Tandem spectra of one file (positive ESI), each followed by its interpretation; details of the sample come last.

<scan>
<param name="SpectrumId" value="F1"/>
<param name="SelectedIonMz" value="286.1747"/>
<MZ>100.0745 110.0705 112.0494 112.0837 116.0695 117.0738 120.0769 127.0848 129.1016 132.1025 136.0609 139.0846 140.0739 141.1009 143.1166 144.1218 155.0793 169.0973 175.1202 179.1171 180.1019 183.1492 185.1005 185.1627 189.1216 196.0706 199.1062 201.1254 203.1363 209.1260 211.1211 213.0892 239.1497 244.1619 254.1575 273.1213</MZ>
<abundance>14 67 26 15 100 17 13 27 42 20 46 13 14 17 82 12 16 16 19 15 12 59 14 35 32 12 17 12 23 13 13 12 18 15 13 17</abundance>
<ion>"C5H10NO+" "C5H8N3+" "C4H6N3O+" "" "C5H10NO2+" "" "C3H10N3O2+" "" "C6H13N2O+" "" "" "" "" "C7H13N2O+" "C7H15N2O+" "" "" "C8H13N2O2+" "" "C10H15N2O+" "C10H14NO2+" "C10H19N2O+" "" "" "C8H17N2O3+" "" "C9H15N2O3+" "C12H15N3+•" "" "" "" "" "" "" "" ""</ion>
</scan>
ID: Ion formula probably C13H24N3O4+. A better scan would help confirm this. Eluted at 2.3 min.
Structure candidates for C13H23N3O4 [M+H]+, most likely first: 0.13 CC(C)CC(N)C(=O)NCC(=O)N1CCCC1C(=O)O; 0.09 Gly-Leu-Pro, CC(C)CC(NC(=O)CN)C(=O)N1CCCC1C(=O)O; 0.05 Val-Ala-Pro, CC(NC(=O)C(N)C(C)C)C(=O)N1CCCC1C(=O)O; 0.05 Gly-Ile-Pro, CCC(C)C(NC(=O)CN)C(=O)N1CCCC1C(=O)O; 0.05 Ala-Val-Pro, CC(N)C(=O)NC(C(=O)N1CCCC1C(=O)O)C(C)C; 0.63 something else

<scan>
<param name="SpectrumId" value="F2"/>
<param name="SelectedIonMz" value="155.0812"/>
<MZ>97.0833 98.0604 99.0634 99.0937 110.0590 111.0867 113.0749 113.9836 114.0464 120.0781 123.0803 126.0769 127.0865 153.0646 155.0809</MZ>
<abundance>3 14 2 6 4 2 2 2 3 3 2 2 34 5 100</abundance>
<ion>"" "C5H8NO+" "" "" "C6H8NO+" "" "" "" "" "" "" "" "C6H11N2O+" "" "C7H11N2O2+ precursor"</ion>
</scan>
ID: Tentatively Cyclo-prolylglycine, O=C1NCC(=O)N2CCCC12 or a related isomer (C7H10N2O2, [M+H]+). Class: Carboxylic acids and derivatives. A better scan would help confirm this. Eluted at 2.1 min.
Structure candidates for C7H10N2O2 [M+H]+, most likely first: 0.63 Cyclo-prolylglycine, O=C1NCC(=O)N2CCCC12; 0.16 1-prop-2-enylpiperazine-2,5-dione, C=CCN1CC(=O)NCC1=O; 0.04 4-prop-2-enylpiperazine-2,6-dione, C=CCN1CC(=O)NC(=O)C1; 0.17 something else

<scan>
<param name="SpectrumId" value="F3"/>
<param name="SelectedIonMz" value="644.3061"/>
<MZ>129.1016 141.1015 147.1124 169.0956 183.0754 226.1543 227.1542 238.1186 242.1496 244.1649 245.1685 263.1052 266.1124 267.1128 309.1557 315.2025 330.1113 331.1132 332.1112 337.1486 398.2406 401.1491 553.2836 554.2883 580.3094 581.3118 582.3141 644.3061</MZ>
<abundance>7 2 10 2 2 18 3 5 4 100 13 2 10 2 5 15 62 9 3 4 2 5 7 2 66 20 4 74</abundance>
<ion>"C6H13N2O+" "" "C6H15N2O2+" "" "" "C11H20N3O2+" "" "" "" "C11H22N3O3+" "" "" "C12H16N3O4+" "" "" "" "" "" "" "" "" "" "C26H41N4O9+" "" "" "" "" "C27H46N7O9S+ precursor"</ion>
</scan>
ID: Ion formula probably C27H46N7O9S+. Eluted at 2.2 min.

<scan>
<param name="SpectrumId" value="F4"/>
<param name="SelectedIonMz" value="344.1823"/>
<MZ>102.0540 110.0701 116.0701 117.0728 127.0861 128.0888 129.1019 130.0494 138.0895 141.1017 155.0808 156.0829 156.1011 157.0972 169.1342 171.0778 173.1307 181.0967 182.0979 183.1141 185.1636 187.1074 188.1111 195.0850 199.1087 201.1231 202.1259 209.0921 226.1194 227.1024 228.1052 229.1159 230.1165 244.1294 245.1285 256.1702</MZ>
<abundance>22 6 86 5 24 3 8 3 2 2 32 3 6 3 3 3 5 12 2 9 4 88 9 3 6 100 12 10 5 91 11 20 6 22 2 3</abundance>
<ion>"C4H8NO2+" "C5H8N3+" "C5H10NO2+" "" "C6H11N2O+" "" "C6H13N2O+" "" "" "" "C7H11N2O2+" "" "C8H14NO2+" "" "" "" "" "C9H13N2O2+" "" "" "" "C8H15N2O3+" "" "" "" "C9H17N2O3+" "" "" "" "C10H15N2O4+" "" "" "" "" "" ""</ion>
</scan>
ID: Ion formula probably C15H26N3O6+. Eluted at 2.1 min.

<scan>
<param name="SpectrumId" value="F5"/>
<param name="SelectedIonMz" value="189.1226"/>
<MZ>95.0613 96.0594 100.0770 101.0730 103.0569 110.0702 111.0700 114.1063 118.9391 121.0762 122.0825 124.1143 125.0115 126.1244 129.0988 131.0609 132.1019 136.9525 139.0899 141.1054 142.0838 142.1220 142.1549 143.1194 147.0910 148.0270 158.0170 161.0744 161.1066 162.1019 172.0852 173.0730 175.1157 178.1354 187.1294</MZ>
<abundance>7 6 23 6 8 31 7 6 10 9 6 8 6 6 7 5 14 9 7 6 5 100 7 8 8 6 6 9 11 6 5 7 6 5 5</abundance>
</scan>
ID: C8H17N2O3+; most likely C8H16N2O3 as [M+H]+. No structure assigned. Eluted at 2.2 min.

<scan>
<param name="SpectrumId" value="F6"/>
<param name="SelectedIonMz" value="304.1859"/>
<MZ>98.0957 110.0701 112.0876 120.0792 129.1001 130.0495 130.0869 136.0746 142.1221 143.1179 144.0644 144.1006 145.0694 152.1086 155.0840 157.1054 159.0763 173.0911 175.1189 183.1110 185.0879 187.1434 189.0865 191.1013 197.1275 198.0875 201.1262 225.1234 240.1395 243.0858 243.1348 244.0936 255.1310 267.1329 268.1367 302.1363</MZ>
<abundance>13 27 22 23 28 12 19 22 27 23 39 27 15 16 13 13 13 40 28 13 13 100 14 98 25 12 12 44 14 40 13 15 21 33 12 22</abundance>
<ion>"C6H12N+" "C5H8N3+" "" "" "" "C5H8NO3+" "" "C8H10NO+" "C8H16NO+" "C7H15N2O+" "C6H10NO3+" "C7H14NO2+" "" "" "C12H11+" "" "C6H11N2O3+" "C7H13N2O3+" "" "C9H15N2O2+" "" "C9H19N2O2+" "C7H13N2O4+" "C7H15N2O4+" "C10H17N2O2+" "C10H14O4+•" "" "" "" "" "" "" "" "" "" ""</ion>
</scan>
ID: C13H26N3O5+; most likely C13H25N3O5 as [M+H]+. No structure assigned. A better scan would help confirm this. Eluted at 2.3 min.

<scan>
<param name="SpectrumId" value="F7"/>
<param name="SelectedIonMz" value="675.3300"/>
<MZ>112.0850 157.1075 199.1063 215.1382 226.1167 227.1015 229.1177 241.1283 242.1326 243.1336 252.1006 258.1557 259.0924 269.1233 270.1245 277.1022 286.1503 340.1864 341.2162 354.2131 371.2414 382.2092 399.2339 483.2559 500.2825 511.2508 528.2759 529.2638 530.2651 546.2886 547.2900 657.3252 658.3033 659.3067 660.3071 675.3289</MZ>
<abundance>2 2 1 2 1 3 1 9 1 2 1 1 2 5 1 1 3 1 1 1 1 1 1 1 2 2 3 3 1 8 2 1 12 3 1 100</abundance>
<ion>"" "C6H13N4O+" "C9H15N2O3+" "C10H19N2O3+" "C10H16N3O3+" "C10H15N2O4+" "" "C10H17N4O3+" "" "" "C16H14NO2+" "C10H20N5O3+" "" "C11H17N4O4+" "" "" "C11H20N5O4+" "" "" "" "" "" "C17H31N6O5+" "" "" "" "" "" "" "" "" "" "C27H44N7O12+" "" "" "C27H47N8O12+ precursor"</ion>
</scan>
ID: C27H47N8O12+; most likely C27H46N8O12 as [M+H]+. No structure assigned. Class: Polypeptides. Eluted at 2.1 min.
Structure candidates for C27H46N8O12 [M+H]+, most likely first: 0.16 CC(C)CC(NC(=O)C(CCC(=O)O)NC(=O)C(N)CCCN=C(N)N)C(=O)NC(CCC(=O)O)C(=O)NC(CCC(=O)O)C(=O)O; 0.05 CCC(C)C(NC(=O)C(CCC(=O)O)NC(=O)C(N)CCCNC(=N)N)C(=O)NC(CCC(=O)O)C(=O)NC(CCC(=O)O)C(=O)O (in silico); 0.79 something else

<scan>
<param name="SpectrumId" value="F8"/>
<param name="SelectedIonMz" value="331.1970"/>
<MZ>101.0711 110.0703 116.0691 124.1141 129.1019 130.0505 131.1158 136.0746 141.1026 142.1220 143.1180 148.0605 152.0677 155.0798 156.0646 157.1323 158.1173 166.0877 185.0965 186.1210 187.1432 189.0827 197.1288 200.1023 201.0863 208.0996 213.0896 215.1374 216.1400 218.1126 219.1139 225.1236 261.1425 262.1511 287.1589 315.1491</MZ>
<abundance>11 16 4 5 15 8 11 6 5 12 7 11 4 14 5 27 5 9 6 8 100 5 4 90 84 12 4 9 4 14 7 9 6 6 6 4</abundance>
<ion>"C4H9N2O+" "C5H8N3+" "" "" "C6H13N2O+" "" "" "C8H10NO+" "" "C8H16NO+" "C7H15N2O+" "C5H10NO4+" "" "" "C7H10NO3+" "C8H17N2O+" "C8H16NO2+" "" "" "" "C9H19N2O2+" "" "" "C8H14N3O3+" "C8H13N2O4+" "" "" "C10H19N2O3+" "" "C8H16N3O4+" "" "" "C11H21N2O5+" "" "C13H23N2O5+" ""</ion>
</scan>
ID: C14H27N4O5+; most likely C14H26N4O5 as [M+H]+. No structure assigned. Eluted at 2.2 min.

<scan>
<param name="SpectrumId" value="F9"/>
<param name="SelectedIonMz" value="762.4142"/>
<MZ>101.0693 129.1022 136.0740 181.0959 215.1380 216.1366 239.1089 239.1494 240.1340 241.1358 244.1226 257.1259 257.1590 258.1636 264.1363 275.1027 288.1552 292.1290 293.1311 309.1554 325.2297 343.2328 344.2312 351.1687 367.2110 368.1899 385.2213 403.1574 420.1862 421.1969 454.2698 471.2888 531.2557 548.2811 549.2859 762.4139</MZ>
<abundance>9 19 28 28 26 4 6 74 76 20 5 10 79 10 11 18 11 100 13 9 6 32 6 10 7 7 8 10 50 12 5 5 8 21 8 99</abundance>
<ion>"" "C6H13N2O+" "C6H8N4+•" "C9H13N2O2+" "C10H19N2O3+" "C14H18NO+" "" "C11H19N4O2+" "C11H18N3O3+" "" "" "" "C11H21N4O3+" "" "C18H18NO+" "C15H11N6+" "" "" "" "" "C10H29N8O4+" "" "C20H30N3O2+" "C21H23N2O3+" "" "" "" "C18H27O10+" "" "" "" "" "" "" "" "C35H56N9O10+ precursor"</ion>
</scan>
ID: C35H56N9O10+; most likely C35H55N9O10 as [M+H]+. No structure assigned. Eluted at 2.4 min.
Structure candidates for C35H55N9O10 [M+H]+, most likely first: 0.21 CC(C)C(NC(=O)C1CCCN1C(=O)C(CCCCN)NC(=O)C(CCC(N)=O)NC(=O)C(CCC(N)=O)NC(=O)C(N)Cc1ccc(O)cc1)C(=O)O (in silico); 0.79 something else

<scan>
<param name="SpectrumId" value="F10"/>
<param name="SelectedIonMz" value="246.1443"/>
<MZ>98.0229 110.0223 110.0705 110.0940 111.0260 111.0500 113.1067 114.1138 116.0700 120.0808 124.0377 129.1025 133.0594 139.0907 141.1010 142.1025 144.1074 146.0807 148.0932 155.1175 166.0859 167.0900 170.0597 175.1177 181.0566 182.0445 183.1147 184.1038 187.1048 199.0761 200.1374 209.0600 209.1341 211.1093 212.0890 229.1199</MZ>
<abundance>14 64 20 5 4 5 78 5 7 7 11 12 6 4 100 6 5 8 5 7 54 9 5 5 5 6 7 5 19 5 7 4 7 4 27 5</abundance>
<ion>"C4H4NO2+" "C5H4NO2+" "C5H8N3+" "" "" "" "C6H13N2+" "" "C5H10NO2+" "C8H10N+" "" "C6H13N2O+" "C4H9N2O3+" "" "C7H13N2O+" "" "" "C6H12NO3+" "" "C8H15N2O+" "C9H12NO2+" "" "" "" "" "" "" "" "" "" "" "" "" "" "" ""</ion>
</scan>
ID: Tentatively Asn-Leu, CC(C)CC(NC(=O)C(N)CC(N)=O)C(=O)O or a related isomer (C10H19N3O4, [M+H]+). Eluted at 2.2 min.
Structure candidates for C10H19N3O4 [M+H]+, most likely first: 0.61 Asn-Leu, CC(C)CC(NC(=O)C(N)CC(N)=O)C(=O)O; 0.04 Asparaginyl-Isoleucine, CCC(C)C(NC(=O)C(N)CC(N)=O)C(=O)O; 0.35 something else

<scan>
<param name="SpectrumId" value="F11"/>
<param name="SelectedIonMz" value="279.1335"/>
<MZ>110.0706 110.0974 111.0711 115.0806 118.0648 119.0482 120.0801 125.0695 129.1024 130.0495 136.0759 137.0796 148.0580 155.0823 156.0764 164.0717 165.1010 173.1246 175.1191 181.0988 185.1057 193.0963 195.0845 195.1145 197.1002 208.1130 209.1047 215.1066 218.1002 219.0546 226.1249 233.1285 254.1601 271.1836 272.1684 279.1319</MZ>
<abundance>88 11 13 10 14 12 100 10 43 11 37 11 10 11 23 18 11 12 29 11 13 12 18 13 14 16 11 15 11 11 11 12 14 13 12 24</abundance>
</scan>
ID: Mass differences fit CH2O2 to 233.1285. By mass alone: 130.0495 C5H8NO3+, 120.0801 C8H10N+, 118.0648 C8H8N+, 110.0706 C5H8N3+. Often a marker: 120.0801 (phenylalanine immonium), 110.0706 (histidine immonium); isomers are possible. No formula scored well. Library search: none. Eluted at 2.1 min.

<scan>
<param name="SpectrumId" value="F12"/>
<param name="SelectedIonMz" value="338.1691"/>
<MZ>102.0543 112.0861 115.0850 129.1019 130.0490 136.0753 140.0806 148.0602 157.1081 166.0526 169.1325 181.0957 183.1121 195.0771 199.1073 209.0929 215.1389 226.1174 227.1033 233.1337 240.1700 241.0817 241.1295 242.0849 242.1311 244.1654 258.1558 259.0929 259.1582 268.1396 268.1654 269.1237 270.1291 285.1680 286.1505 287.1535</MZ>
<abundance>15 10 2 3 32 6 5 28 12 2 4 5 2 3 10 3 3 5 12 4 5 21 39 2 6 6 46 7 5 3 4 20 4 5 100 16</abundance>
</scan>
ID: By mass alone: 136.0753 C8H10NO+, 130.0490 C5H8NO3+, 112.0861 C5H10N3+, 102.0543 C4H8NO2+. No formula scored well. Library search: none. Eluted at 2.1 min.

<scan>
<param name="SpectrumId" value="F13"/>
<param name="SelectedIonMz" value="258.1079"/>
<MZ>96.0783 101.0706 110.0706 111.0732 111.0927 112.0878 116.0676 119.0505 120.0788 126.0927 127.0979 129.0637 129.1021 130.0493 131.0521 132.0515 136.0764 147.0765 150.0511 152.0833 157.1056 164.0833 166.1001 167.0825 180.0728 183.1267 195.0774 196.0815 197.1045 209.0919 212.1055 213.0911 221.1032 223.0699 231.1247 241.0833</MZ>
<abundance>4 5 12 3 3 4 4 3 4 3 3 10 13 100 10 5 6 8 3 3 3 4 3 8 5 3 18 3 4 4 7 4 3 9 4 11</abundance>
<ion>"" "C4H9N2O+" "C5H8N3+" "" "" "" "" "" "" "" "" "" "C6H13N2O+" "C5H8NO3+" "" "" "" "C5H11N2O3+" "" "" "" "" "" "" "" "" "" "" "" "" "" "" "" "C10H11N2O4+" "" ""</ion>
</scan>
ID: C10H16N3O5+; most likely C10H15N3O5 as [M+H]+. No structure assigned. Class: Carboxylic acids and derivatives. Eluted at 2.2 min.
Structure candidates for C10H17N3O6 [M+H-H2O]+, most likely first: 0.11 gamma-Glutamylglutamine, NC(=O)CCC(NC(=O)CCC(N)C(=O)O)C(=O)O; 0.89 something else

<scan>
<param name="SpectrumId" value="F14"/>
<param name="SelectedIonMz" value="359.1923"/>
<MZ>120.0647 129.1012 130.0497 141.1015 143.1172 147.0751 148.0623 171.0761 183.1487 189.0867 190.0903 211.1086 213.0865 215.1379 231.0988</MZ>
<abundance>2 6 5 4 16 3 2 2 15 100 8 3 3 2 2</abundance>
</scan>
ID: By mass alone: 143.1172 C7H15N2O+. Tentative formulas, best first: C15H27N4O6+, score 0.20. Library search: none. Eluted at 2.3 min.

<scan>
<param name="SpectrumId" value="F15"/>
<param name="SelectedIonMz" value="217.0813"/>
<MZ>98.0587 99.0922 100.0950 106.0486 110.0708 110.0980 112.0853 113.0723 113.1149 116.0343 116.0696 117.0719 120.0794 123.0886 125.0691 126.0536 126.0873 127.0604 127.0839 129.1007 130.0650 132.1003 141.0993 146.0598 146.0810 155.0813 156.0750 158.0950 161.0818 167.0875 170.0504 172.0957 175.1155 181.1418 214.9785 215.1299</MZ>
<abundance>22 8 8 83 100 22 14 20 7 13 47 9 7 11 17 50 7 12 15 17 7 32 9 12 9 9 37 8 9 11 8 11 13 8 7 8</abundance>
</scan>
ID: Composition C8H13N2O5+; not identified further. A better scan would help confirm this. Eluted at 2.3 min.

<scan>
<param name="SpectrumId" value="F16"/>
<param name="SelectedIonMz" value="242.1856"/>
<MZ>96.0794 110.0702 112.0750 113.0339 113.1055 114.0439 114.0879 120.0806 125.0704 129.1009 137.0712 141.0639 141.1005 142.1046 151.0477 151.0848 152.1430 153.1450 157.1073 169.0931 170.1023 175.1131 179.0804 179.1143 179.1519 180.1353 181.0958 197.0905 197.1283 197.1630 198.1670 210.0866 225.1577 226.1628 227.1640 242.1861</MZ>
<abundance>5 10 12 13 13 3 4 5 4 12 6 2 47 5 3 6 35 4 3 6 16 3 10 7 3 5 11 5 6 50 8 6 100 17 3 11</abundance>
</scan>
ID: Mass differences fit NH3 to 225.1577, CH3NO to 197.1630. By mass alone: 170.1023 C6H12N5O+, 152.1430 C10H18N+, 113.0339 C4H5N2O2+, 112.0750 C6H10NO+, 110.0702 C5H8N3+. No formula scored well. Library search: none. Eluted at 2.3 min.

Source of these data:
Acquired on: maXis
Time: day 11
Extract: methanol-water (4:1)
Medium: BHI broth, anaerobic
Run type: medium control
Project: C.acnes and S.aureus BHI coculture
